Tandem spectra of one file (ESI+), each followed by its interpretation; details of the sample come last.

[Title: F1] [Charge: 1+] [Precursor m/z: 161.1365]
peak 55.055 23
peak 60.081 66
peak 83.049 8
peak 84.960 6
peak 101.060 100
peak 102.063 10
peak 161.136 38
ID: Ion formula C8H18NO2+; adduct and structure open. The selected precursor is its M+1 isotope peak. Estimated probability 0.98. It comes off at 0.3 min.

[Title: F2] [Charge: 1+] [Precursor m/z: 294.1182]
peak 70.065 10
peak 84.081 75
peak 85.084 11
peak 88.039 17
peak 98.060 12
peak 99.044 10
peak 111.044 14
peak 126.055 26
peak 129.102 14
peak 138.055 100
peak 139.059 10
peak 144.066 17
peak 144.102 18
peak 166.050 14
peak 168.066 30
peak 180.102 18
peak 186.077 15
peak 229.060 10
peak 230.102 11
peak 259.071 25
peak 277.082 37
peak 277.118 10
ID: [M+H]+ of C11H19NO8; probably N-Acetylmuramic Acid, CC(=O)NC1C(O)OC(CO)C(O)C1OC(C)C(=O)O or a near isomer. Estimated probability 0.81. It comes off at 0.4 min.
Chance of each structure for C11H19NO8 [M+H]+: N-Acetylmuramic Acid, CC(=O)NC1C(O)OC(CO)C(O)C1OC(C)C(=O)O, p=55%; CC(=O)NC1C(O)OC(CO)C(O)C1OC(=O)C(C)O, p=4%; CC(=O)NC1C(O)OC(COC(=O)C(C)O)C(O)C1O, p=3%; CC(=O)N(C(=O)C(C)O)C1C(O)OC(CO)C(O)C1O (in silico), p=3%; not listed, p=35%

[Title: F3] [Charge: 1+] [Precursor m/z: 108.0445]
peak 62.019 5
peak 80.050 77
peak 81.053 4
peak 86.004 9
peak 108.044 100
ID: C6H6NO+; most likely C6H5NO as [M+H]+. No structure assigned. A better scan would help confirm this. Estimated probability 0.71. It comes off at 0.3 min.
